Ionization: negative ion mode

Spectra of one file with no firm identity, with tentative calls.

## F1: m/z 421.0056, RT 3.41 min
421.0062|100 "C18H13O8S2- precursor"
251.0022|3 "C11H7O5S- loss of C7H6O3S"
202.0788|5
Identity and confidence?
C18H13O8S2-; most likely C18H14O8S2 as [M-H]-. No structure assigned. Likely class: Benzene and substituted derivatives. A better scan would help confirm this.
Structure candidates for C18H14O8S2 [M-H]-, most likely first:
4-[4-(4-sulfophenoxy)phenoxy]benzenesulfonic acid, O=S(=O)(O)c1ccc(Oc2ccc(Oc3ccc(S(=O)(=O)O)cc3)cc2)cc1, p=9%
O=S(=O)(c1cccc(S(=O)(=O)c2ccc(O)c(O)c2)c1)c1ccc(O)c(O)c1 (in silico), p=4%
O=S(=O)(O)c1ccc(Oc2ccc(S(=O)(=O)c3ccc(O)c(O)c3)cc2)cc1 (in silico), p=3%
something else, p=84%

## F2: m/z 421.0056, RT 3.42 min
421.0060|100 "C18H13O8S2- precursor"
248.0152|3 "C12H8O4S-•"
202.0788|6
Best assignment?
C18H13O8S2-; most likely C18H14O8S2 as [M-H]-. No structure assigned. Likely class: Benzene and substituted derivatives. A better scan would help confirm this.
Structure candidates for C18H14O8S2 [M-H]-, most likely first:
4-[4-(4-sulfophenoxy)phenoxy]benzenesulfonic acid, O=S(=O)(O)c1ccc(Oc2ccc(Oc3ccc(S(=O)(=O)O)cc3)cc2)cc1, p=9%
O=S(=O)(c1cccc(S(=O)(=O)c2ccc(O)c(O)c2)c1)c1ccc(O)c(O)c1 (in silico), p=4%
O=S(=O)(O)c1ccc(Oc2ccc(S(=O)(=O)c3ccc(O)c(O)c3)cc2)cc1 (in silico), p=3%
something else, p=84%

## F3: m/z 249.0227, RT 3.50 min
249.0225|100 "C12H9O4S- precursor"
202.0788|12
155.9885|6 "C6H4O3S-•"
108.0216|55 "C6H4O2-•"
79.9573|11
Which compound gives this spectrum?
[M-H]- of C12H10O4S, probably Bisphenol S, O=S(=O)(c1ccc(O)cc1)c1ccc(O)cc1. Likely class: Benzene and substituted derivatives.
Structure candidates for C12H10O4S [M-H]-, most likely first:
Bisphenol S, O=S(=O)(c1ccc(O)cc1)c1ccc(O)cc1, p=78%
2,4 Bisphenol S, O=S(=O)(c1ccc(O)cc1)c1ccccc1O, p=7%
something else, p=15%

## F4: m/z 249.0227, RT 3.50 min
249.0227|100 "C12H9O4S- precursor"
202.0788|13
108.0217|62 "C6H4O2-•"
What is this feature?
Tentatively Bisphenol S, O=S(=O)(c1ccc(O)cc1)c1ccc(O)cc1 (C12H10O4S, [M-H]-). Likely class: Benzene and substituted derivatives.
Structure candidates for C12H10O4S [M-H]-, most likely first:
Bisphenol S, O=S(=O)(c1ccc(O)cc1)c1ccc(O)cc1, p=66%
something else, p=34%

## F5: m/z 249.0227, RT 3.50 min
249.0230|100 "C12H9O4S- precursor"
202.0788|13
108.0218|63 "C6H4O2-•"
Which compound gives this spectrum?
Tentatively Bisphenol S, O=S(=O)(c1ccc(O)cc1)c1ccc(O)cc1 (C12H10O4S, [M-H]-). Likely class: Benzene and substituted derivatives.
Structure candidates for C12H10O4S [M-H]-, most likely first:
Bisphenol S, O=S(=O)(c1ccc(O)cc1)c1ccc(O)cc1, p=66%
something else, p=34%

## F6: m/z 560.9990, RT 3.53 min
560.9997|100 "C24H17O10S3- precursor"
481.0420|11 "C24H17O7S2- loss of SO3"
62.3339|5
What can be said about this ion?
C24H17O10S3-; most likely C24H18O10S3 as [M-H]-. No structure assigned. Likely class: Benzene and substituted derivatives. A better scan would help confirm this.
Structure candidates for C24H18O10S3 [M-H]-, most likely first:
O=S(=O)(O)c1ccc(Oc2ccc(S(=O)(=O)c3ccc(Oc4ccc(S(=O)(=O)O)cc4)cc3)cc2)cc1 (in silico), p=15%
something else, p=85%

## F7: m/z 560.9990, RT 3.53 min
560.9992|100 "C24H17O10S3- precursor"
481.0421|10 "C24H17O7S2- loss of SO3"
202.0788|5
62.3340|5
Which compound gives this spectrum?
C24H17O10S3-; most likely C24H18O10S3 as [M-H]-. No structure assigned. Likely class: Benzene and substituted derivatives. A better scan would help confirm this.
Structure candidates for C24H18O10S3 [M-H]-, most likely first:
O=S(=O)(O)c1ccc(Oc2ccc(S(=O)(=O)c3ccc(Oc4ccc(S(=O)(=O)O)cc4)cc3)cc2)cc1 (in silico), p=15%
something else, p=85%

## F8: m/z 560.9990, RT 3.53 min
560.9988|100 "C24H17O10S3- precursor"
481.0418|12 "C24H17O7S2- loss of SO3"
202.0788|5
62.3339|5
Best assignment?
C24H17O10S3-; most likely C24H18O10S3 as [M-H]-. No structure assigned. Likely class: Benzene and substituted derivatives. A better scan would help confirm this.
Structure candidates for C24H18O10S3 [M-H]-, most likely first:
O=S(=O)(O)c1ccc(Oc2ccc(S(=O)(=O)c3ccc(Oc4ccc(S(=O)(=O)O)cc4)cc3)cc2)cc1 (in silico), p=15%
something else, p=85%

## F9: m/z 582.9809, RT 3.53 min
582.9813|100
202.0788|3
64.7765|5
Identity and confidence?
Composition C24H16NaO10S3-; not identified further. This ion alone may not settle the call.

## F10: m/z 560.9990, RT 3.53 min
560.9993|100 "C24H17O10S3- precursor"
481.0420|12 "C24H17O7S2- loss of SO3"
62.3340|5
Which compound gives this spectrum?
C24H17O10S3-; most likely C24H18O10S3 as [M-H]-. No structure assigned. Likely class: Benzene and substituted derivatives. A better scan would help confirm this.
Structure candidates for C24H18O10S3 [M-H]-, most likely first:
O=S(=O)(O)c1ccc(Oc2ccc(S(=O)(=O)c3ccc(Oc4ccc(S(=O)(=O)O)cc4)cc3)cc2)cc1 (in silico), p=15%
something else, p=85%

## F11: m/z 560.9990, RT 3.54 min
560.9994|100 "C24H17O10S3- precursor"
481.0424|37 "C24H17O7S2- loss of SO3"
251.0022|22 "C11H7O5S-"
Best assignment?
C24H17O10S3-; most likely C24H18O10S3 as [M-H]-. No structure assigned. Likely class: Benzene and substituted derivatives. A better scan would help confirm this.
Structure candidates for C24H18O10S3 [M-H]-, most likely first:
O=S(=O)(O)c1ccc(Oc2ccc(S(=O)(=O)c3ccc(Oc4ccc(S(=O)(=O)O)cc4)cc3)cc2)cc1 (in silico), p=15%
something else, p=85%

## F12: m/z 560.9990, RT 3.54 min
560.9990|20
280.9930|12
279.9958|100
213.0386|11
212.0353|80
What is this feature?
Composition C24H17O10S3-; not identified further. A better scan would help confirm this.

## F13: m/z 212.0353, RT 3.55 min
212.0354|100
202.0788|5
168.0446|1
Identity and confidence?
Ion formula probably C12H6NO3-.

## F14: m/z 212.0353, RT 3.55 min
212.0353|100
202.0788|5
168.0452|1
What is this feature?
Ion formula probably C12H6NO3-.

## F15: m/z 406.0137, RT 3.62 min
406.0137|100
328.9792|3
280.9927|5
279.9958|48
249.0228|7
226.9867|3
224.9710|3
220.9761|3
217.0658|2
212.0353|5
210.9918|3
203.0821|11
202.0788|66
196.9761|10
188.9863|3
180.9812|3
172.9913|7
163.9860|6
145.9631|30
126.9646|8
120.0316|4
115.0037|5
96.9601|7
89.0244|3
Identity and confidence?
Composition C18H13O7S2-; not identified further. The selected precursor is its M+1 isotope peak.

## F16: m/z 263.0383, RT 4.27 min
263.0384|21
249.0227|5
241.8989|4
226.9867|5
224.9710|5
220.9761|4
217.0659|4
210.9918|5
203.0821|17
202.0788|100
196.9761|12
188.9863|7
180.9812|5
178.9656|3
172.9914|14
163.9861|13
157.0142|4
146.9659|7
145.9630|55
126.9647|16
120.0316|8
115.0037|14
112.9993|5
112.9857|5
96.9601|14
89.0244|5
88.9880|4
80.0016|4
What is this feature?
No formula scored well. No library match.
